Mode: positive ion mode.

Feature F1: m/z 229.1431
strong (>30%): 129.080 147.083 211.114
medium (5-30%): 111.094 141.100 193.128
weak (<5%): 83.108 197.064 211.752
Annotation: Tentative composition C12H21O4+. A better scan would help confirm this. Some main peaks are unassigned, so the spectrum may be mixed. Elutes at 453 s.

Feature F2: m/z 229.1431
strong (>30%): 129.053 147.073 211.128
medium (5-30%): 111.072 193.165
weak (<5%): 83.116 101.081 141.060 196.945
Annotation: Tentative composition C12H21O4+. A better scan would help confirm this. Some main peaks are unassigned, so the spectrum may be mixed. Elutes at 454 s.

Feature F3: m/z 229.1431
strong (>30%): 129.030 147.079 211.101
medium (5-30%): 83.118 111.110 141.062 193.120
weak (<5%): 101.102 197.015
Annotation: Tentative composition C12H21O4+. A better scan would help confirm this. Some main peaks are unassigned, so the spectrum may be mixed. Elutes at 457 s.

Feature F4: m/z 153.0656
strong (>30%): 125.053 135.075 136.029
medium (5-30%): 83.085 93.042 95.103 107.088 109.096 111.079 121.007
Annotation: Tentative composition C7H9N2O2+. Some main peaks are unassigned, so the spectrum may be mixed. Elutes at 457 s.

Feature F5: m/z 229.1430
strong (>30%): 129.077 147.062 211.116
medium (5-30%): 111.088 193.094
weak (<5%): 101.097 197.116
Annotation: Tentative composition C12H21O4+. A better scan would help confirm this. Some main peaks are unassigned, so the spectrum may be mixed. Elutes at 458 s.

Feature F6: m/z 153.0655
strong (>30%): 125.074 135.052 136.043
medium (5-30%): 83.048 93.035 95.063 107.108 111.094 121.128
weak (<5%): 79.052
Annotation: C7H9N2O2+; most likely C7H8N2O2 as [M+H]+. No structure assigned. Some main peaks are unassigned, so the spectrum may be mixed. Elutes at 458 s.

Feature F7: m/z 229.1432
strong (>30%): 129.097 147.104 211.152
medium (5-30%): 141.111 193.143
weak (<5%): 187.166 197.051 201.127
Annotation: Tentative composition C12H21O4+. A better scan would help confirm this. Some main peaks are unassigned, so the spectrum may be mixed. Elutes at 459 s.

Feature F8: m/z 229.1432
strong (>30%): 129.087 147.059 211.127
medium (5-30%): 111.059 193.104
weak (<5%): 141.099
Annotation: Tentative composition C12H21O4+. A better scan would help confirm this. Some main peaks are unassigned, so the spectrum may be mixed. Elutes at 460 s.

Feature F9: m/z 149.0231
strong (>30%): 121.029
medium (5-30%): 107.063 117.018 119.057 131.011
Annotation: Tentative composition C8H5O3+. (p = 0.65). Elutes at 460 s.
Peak assignments: 121.029 C7H5O2+ (CO lost)

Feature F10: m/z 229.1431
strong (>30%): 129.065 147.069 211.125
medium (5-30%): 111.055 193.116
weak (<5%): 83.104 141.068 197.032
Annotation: C12H21O4+; most likely C12H20O4 as [M+H]+. No structure assigned. Some main peaks are unassigned, so the spectrum may be mixed. Elutes at 461 s.

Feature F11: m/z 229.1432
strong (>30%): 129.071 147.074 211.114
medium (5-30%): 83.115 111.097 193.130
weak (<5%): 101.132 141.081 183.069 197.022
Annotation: Tentative composition C12H21O4+. A better scan would help confirm this. Some main peaks are unassigned, so the spectrum may be mixed. Elutes at 462 s.

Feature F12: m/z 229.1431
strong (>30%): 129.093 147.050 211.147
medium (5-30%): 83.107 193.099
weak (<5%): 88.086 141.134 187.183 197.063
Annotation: Tentative composition C12H21O4+. A better scan would help confirm this. Some main peaks are unassigned, so the spectrum may be mixed. Elutes at 463 s.

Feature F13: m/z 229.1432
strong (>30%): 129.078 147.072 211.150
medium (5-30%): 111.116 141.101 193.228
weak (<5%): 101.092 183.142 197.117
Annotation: Tentative composition C12H21O4+. A better scan would help confirm this. Some main peaks are unassigned, so the spectrum may be mixed. Elutes at 464 s.

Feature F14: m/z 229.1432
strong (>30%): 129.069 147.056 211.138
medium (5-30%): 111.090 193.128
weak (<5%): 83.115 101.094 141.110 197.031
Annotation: Tentative composition C12H21O4+. A better scan would help confirm this. Some main peaks are unassigned, so the spectrum may be mixed. Elutes at 465 s.

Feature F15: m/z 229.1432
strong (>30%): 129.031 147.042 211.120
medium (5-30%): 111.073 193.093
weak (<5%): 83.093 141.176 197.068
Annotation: Tentative composition C12H21O4+. A better scan would help confirm this. Some main peaks are unassigned, so the spectrum may be mixed. Elutes at 467 s.

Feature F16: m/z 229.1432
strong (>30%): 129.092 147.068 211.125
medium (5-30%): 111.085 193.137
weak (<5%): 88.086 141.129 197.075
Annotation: Tentative composition C12H21O4+. A better scan would help confirm this. Some main peaks are unassigned, so the spectrum may be mixed. Elutes at 468 s.

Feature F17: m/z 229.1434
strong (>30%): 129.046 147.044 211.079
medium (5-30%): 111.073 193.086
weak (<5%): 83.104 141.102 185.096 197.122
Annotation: Tentative composition C12H21O4+. A better scan would help confirm this. Some main peaks are unassigned, so the spectrum may be mixed. Elutes at 469 s.

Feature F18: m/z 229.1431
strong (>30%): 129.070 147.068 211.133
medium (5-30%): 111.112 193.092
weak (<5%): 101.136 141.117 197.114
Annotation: Tentative composition C12H21O4+. A better scan would help confirm this. (p = 0.77). Elutes at 470 s.
Peak assignments: 211.133 C12H19O3+ (H2O lost) | 129.070 C10H9+ (C2H12O4 lost)

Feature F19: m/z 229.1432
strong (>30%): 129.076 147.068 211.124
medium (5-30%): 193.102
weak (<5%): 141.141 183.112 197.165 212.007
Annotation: Tentative composition C12H21O4+. A better scan would help confirm this. Some main peaks are unassigned, so the spectrum may be mixed. Elutes at 471 s.

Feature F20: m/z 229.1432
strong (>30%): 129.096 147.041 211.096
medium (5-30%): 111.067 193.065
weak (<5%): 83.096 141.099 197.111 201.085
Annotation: Tentative composition C12H21O4+. A better scan would help confirm this. Some main peaks are unassigned, so the spectrum may be mixed. Elutes at 472 s.

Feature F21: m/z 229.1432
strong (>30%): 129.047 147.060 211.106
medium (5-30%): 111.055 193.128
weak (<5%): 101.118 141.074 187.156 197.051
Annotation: Tentative composition C12H21O4+. A better scan would help confirm this. Some main peaks are unassigned, so the spectrum may be mixed. Elutes at 473 s.

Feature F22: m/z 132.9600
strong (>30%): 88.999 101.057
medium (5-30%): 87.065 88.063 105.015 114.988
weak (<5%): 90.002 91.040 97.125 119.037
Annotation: Reads as inorganic or metal-containing ion. A better scan would help confirm this. (p = 0.78). Elutes at 488 s.

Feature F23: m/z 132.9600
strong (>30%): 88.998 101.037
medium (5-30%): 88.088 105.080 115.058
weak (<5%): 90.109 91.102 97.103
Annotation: Reads as inorganic or metal-containing ion. A better scan would help confirm this. (p = 0.78). Elutes at 489 s.

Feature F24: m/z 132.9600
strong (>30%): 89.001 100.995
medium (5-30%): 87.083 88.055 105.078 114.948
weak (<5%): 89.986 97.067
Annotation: Reads as inorganic or metal-containing ion. A better scan would help confirm this. (p = 0.78). Elutes at 492 s.

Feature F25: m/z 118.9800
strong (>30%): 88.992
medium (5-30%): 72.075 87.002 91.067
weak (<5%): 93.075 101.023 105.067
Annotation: Reads as inorganic or metal-containing ion. A better scan would help confirm this. (p = 0.78). Elutes at 495 s.

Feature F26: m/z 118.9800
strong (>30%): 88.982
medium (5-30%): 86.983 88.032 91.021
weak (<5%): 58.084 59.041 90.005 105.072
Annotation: Reads as inorganic or metal-containing ion. A better scan would help confirm this. (p = 0.78). Elutes at 496 s.

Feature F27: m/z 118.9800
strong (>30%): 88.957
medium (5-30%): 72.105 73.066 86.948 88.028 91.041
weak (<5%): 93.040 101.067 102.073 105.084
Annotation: Reads as inorganic or metal-containing ion. A better scan would help confirm this. (p = 0.78). Elutes at 498 s.

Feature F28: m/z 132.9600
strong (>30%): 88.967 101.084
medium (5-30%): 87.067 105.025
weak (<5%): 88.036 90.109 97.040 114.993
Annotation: Reads as inorganic or metal-containing ion. (p = 0.80). Elutes at 499 s.

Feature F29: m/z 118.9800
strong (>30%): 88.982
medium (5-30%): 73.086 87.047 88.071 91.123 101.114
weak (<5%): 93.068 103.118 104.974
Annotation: Reads as inorganic or metal-containing ion. A better scan would help confirm this. (p = 0.78). Elutes at 499 s.

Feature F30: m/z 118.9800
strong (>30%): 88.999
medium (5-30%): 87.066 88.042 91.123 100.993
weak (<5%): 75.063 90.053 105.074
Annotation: Reads as inorganic or metal-containing ion. A better scan would help confirm this. (p = 0.78). Elutes at 500 s.

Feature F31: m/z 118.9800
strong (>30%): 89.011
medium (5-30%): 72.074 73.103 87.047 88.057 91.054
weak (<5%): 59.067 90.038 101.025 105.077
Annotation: Reads as inorganic or metal-containing ion. A better scan would help confirm this. (p = 0.78). Elutes at 501 s.

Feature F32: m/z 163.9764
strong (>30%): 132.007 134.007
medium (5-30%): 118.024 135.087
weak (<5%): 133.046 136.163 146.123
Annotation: Probably not a sample metabolite as such: iron adduct ion, FeC3H8O4+. A better scan would help confirm this. (p = 0.89). Elutes at 501 s.

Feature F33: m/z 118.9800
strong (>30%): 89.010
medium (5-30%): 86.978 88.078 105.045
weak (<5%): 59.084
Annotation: Reads as inorganic or metal-containing ion. A better scan would help confirm this. (p = 0.78). Elutes at 502 s.

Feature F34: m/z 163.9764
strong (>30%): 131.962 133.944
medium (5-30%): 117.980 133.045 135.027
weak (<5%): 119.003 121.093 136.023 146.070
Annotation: Probably not a sample metabolite as such: iron adduct ion, FeC3H8O4+. (p = 0.91). Elutes at 502 s.

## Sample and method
Organism: Homo sapiens
MS platform: LTQ Orbitrap Velos (Thermo Scientific)
Material: maternal plasma
Dataset: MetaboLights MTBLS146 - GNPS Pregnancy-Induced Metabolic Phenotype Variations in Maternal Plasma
